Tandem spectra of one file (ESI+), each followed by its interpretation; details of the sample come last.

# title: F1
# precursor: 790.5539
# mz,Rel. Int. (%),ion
89.058,6,
133.084,8,
177.111,3,
227.199,100,C14H27O2+
228.203,14,
229.206,1,
271.226,1,
729.499,2,
773.528,3,
774.531,1,
790.554,42,C38H80NO15+ precursor
Interpretation: Likely CCCCCCCCCCCC(=O)OCCOCCOCCOCCOCCOCCOCCOCCOCCOCCOCCOCCOCCO or a close isomer (C38H76O15, [M+NH4]+). Likely class: Fatty Acyls. (p = 0.74). Retention 377 s.
Structure candidates for C38H76O15 [M+NH4]+, most likely first: CCCCCCCCCCCC(=O)OCCOCCOCCOCCOCCOCCOCCOCCOCCOCCOCCOCCOCCO: 74%; other: 26%

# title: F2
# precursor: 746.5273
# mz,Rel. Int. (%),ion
89.058,5,
133.085,7,
177.110,2,
221.134,1,
227.199,100,C14H27O2+
228.203,14,
229.205,1,
271.227,1,
685.472,2,
729.502,5,C36H73O14+
730.503,2,
743.477,1,
746.528,50,C36H76NO14+ precursor
Interpretation: Likely CCCCCCCCCCCC(=O)OCCOCCOCCOCCOCCOCCOCCOCCOCCOCCOCCOCCO or a close isomer (C36H72O14, [M+NH4]+). Likely class: Fatty Acyls. (p = 0.72). Retention 378 s.
Structure candidates for C36H72O14 [M+NH4]+, most likely first: CCCCCCCCCCCC(=O)OCCOCCOCCOCCOCCOCCOCCOCCOCCOCCOCCOCCO: 72%; other: 28%

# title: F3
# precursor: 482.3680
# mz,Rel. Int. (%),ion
89.058,2,
133.084,2,
177.109,1,
227.199,100,C14H27O2+
228.203,19,
229.206,1,
465.342,14,C24H49O8+
466.342,4,
482.368,8,C24H52NO8+ precursor
Interpretation: Likely CCCCCCCCCCCC(=O)OCCOCCOCCOCCOCCOCCO or a close isomer (C24H48O8, [M+NH4]+). Likely class: Fatty Acyls. (p = 0.77). Retention 379 s.
Structure candidates for C24H48O8 [M+NH4]+, most likely first: CCCCCCCCCCCC(=O)OCCOCCOCCOCCOCCOCCO: 77%; other: 23%

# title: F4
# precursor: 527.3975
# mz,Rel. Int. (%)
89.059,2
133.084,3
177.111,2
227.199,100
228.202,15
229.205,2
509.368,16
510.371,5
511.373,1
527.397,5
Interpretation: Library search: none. Formula candidates: C31H51N4O3+ (58% of fragment height). Retention 380 s.

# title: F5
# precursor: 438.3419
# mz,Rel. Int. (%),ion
89.058,1,
133.085,1,
227.199,100,C14H27O2+
228.202,17,
229.206,1,
421.316,12,C22H45O7+
422.319,2,
438.343,3,C22H48NO7+ precursor
Interpretation: Likely CCCCCCCCCCCC(=O)OCCOCCOCCOCCOCCO or a close isomer (C22H44O7, [M+NH4]+). Likely class: Fatty Acyls. (p = 0.75). Retention 382 s.
Structure candidates for C22H44O7 [M+NH4]+, most likely first: CCCCCCCCCCCC(=O)OCCOCCOCCOCCOCCO: 75%; other: 25%

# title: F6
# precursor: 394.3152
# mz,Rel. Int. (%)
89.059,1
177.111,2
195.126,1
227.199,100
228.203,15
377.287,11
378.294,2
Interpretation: Ion C20H44NO6+, likely [M+NH4]+ of C20H40O6; structure open. Some main peaks are unassigned, so the spectrum may be mixed. Retention 384 s.

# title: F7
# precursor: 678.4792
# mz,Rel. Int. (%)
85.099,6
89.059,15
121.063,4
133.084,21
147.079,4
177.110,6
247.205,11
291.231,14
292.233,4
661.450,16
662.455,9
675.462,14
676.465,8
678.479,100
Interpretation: The ion is C35H68NO11+. This scan alone may not settle the call. Retention 384 s.

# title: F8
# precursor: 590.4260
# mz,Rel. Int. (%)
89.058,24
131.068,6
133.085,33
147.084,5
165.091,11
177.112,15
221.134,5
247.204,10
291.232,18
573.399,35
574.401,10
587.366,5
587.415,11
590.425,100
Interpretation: The ion is C31H60NO9+. This scan alone may not settle the call. Retention 385 s.

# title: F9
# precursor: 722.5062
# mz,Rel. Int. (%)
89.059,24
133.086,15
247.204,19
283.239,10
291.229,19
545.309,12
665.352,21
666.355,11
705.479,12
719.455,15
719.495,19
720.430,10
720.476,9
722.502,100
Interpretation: The ion is C37H72NO12+. Retention 386 s.

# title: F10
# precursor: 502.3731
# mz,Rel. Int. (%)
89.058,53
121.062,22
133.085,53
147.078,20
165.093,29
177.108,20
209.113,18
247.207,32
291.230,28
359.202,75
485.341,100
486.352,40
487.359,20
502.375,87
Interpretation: The ion is C27H52NO7+. This scan alone may not settle the call. Retention 387 s.

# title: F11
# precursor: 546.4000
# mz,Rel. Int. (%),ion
89.058,17,
121.061,9,
133.085,19,
165.090,9,C10H13O2+
177.110,12,
231.208,11,
247.204,21,C17H27O+
291.230,23,C19H31O2+
403.231,11,C20H35O8+
411.276,9,
471.294,22,
529.373,68,C29H53O8+
530.375,15,
546.401,100,C29H56NO8+ precursor
Interpretation: The ion is C29H56NO8+. This scan alone may not settle the call. (p = 0.92). Retention 388 s.
Structure candidates for C29H52O8 [M+NH4]+, most likely first: CCCCCCCCCc1ccc(OCCOCCOCCOCCOCCOCCOCCO)cc1: 31%; CC(C)CCCCCCc1ccc(OCCOCCOCCOCCOCCOCCOCCO)cc1: 6%; other: 63%

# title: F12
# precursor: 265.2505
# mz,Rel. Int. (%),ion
79.052,11,
83.084,18,C6H11+
95.083,15,
99.078,6,
109.097,9,
123.115,9,
135.116,15,
149.130,27,
163.148,9,
177.159,8,
235.207,8,
243.074,7,
247.240,58,
265.249,100,C16H34NaO+ precursor
Interpretation: Ion formula probably C16H34NaO+. (p = 0.66). Retention 389 s.
Structure candidates for C16H34O [M+Na]+, most likely first: 2-hexyl-1-Decanol, CCCCCCCCC(CO)CCCCCC: 23%; hexadecan-8-ol, CCCCCCCCC(O)CCCCCCC: 5%; hexadecan-6-ol, CCCCCCCCCCC(O)CCCCC: 5%; hexadecan-7-ol, CCCCCCCCCC(O)CCCCCC: 3%; other: 64%

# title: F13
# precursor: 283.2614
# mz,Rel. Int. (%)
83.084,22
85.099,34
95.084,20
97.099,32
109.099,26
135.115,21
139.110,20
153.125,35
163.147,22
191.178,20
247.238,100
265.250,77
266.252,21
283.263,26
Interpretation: The ion is C18H35O2+. This scan alone may not settle the call. Some main peaks are unassigned, so the spectrum may be mixed. Retention 392 s.

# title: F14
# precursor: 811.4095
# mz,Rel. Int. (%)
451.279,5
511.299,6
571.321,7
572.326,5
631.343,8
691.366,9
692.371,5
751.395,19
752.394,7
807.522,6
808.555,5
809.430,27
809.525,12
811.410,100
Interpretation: Ion formula probably C39H64NaO16+. This scan alone may not settle the call. Retention 392 s.

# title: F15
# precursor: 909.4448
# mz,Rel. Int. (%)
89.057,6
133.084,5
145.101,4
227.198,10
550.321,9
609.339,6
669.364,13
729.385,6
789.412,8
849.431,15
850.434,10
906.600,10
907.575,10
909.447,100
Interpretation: Ion formula probably C44H70NaO18+. This scan alone may not settle the call. Retention 393 s.

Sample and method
Species: Homo sapiens
MS platform: maXis impact HD
Preparation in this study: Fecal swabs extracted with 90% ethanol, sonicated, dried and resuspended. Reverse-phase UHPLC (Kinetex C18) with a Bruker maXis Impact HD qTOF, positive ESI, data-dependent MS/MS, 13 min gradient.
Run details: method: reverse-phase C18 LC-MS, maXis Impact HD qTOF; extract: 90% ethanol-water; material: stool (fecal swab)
Title: American Gut Phase 1 - Metabolomics
Repository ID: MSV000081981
